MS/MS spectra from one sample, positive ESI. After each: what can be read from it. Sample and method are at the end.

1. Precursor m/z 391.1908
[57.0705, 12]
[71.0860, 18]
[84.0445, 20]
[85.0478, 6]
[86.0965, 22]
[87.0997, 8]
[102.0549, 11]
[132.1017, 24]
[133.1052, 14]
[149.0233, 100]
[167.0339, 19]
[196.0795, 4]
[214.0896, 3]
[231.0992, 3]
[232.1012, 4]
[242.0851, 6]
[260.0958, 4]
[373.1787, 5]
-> Ranked ion formulas (unconfirmed): C17H31N2O6S+ (87% of fragment height). Small ions: 132.1017 C6H14NO2+, 102.0549 C4H8NO2+, 86.0965 C5H12N+, 84.0445 C4H6NO+, 71.0860 C5H11+, 57.0705 C4H9+. Often a marker: 86.0965 (leucine or isoleucine immonium), 84.0445 (glutamate or glutamine fragment); isomers are possible. The spectrum may be mixed. Eluted at 4.6 min. Energy setting: 30.

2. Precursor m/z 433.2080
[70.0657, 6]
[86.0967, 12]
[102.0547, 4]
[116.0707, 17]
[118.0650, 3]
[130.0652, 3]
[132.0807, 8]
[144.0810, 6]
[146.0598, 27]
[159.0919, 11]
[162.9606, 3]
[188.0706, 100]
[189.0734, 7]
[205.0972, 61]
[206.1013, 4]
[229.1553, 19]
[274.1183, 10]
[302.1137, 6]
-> [M+H]+ of C21H28N4O6; a weak lead is CCC(C)C(N)C(=O)NC(CC(=O)O)C(=O)NC(Cc1c[nH]c2ccccc12)C(=O)O or something close to it. Estimated probability 0.52. Eluted at 4.5 min. Energy setting: 30.

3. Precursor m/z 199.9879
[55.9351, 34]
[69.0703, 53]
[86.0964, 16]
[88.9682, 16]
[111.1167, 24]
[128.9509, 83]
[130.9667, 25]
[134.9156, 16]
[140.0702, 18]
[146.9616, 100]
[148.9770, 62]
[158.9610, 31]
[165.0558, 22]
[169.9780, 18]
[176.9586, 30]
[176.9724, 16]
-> Likely inorganic or metal-containing ion. Estimated probability 0.80. Eluted at 4.2 min. Energy setting: 30.

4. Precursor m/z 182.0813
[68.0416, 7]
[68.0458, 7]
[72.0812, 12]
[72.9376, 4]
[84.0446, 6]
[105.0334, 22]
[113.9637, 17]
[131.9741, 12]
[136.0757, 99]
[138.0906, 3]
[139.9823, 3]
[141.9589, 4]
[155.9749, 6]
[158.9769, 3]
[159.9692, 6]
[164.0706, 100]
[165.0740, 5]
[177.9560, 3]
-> Peaks explained: 164.0706 C9H10NO2+, 136.0757 C8H10NO+. Likely formula C9H11NO3 ([M+H]+, ion C9H12NO3+). Estimated probability 0.87. Eluted at 4.5 min. Energy setting: 30.

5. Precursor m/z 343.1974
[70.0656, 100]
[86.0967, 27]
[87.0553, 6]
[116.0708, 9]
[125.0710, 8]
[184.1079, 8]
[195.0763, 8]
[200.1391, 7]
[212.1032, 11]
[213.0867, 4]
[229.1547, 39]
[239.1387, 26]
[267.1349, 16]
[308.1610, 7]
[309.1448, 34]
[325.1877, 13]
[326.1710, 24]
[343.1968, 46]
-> Peaks explained: 326.1710 C15H24N3O5+, 267.1349 C13H19N2O4+, 239.1387 C12H19N2O3+, 229.1547 C11H21N2O3+, 86.0967 C5H12N+, 70.0656 C4H8N+. [M+H]+ of C15H26N4O5; a weak lead is Asn-Pro-Ile, CCC(C)C(NC(=O)C1CCCN1C(=O)C(N)CC(N)=O)C(=O)O or something close to it. Estimated probability 0.52. Eluted at 4.5 min. Energy setting: 30.
Candidates for C15H26N4O5 [M+H]+, with the chance of each: Asn-Pro-Ile, CCC(C)C(NC(=O)C1CCCN1C(=O)C(N)CC(N)=O)C(=O)O: 0.14 | Asn-Pro-Leu, CC(C)CC(NC(=O)C1CCCN1C(=O)C(N)CC(N)=O)C(=O)O: 0.08 | none of these: 0.78

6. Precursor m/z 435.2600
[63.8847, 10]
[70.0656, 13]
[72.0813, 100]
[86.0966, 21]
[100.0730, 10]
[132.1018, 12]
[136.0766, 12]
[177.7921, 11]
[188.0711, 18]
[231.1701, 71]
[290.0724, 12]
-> Likely formula C22H34N4O5 ([M+H]+, ion C22H35N4O5+). The call may need more than this one scan. Estimated probability 0.70. Eluted at 4.4 min. Energy setting: 30.

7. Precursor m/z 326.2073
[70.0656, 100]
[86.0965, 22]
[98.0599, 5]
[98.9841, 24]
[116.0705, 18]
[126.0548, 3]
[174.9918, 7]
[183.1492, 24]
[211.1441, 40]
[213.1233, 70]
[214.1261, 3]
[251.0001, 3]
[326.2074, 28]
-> Assigned ions: 213.1233 C10H17N2O3+, 70.0656 C4H8N+. [M+H]+ of C16H27N3O4; a weak lead is Ile-Pro-Pro, CCC(C)C(N)C(=O)N1CCCC1C(=O)N1CCCC1C(=O)O or something close to it. Class: Polypeptides. Estimated probability 0.56. Eluted at 4.5 min. Energy setting: 30.
Candidates for C16H27N3O4 [M+H]+, with the chance of each: Ile-Pro-Pro, CCC(C)C(N)C(=O)N1CCCC1C(=O)N1CCCC1C(=O)O: 0.56 | Leu-Pro-Pro, CC(C)CC(N)C(=O)N1CCCC1C(=O)N1CCCC1C(=O)O: 0.13 | none of these: 0.31

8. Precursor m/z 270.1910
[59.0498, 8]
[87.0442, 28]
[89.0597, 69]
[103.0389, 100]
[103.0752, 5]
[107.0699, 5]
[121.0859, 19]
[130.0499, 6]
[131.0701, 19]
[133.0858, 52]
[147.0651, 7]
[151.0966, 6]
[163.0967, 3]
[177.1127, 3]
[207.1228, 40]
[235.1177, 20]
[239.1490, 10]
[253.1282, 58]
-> Ion formula probably C12H24N5O2+. A better scan would help confirm this. The spectrum may be mixed. Eluted at 4.5 min. Energy setting: 30.

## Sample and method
Acquired on: Thermo Scientific Q Exactive Plus
Repository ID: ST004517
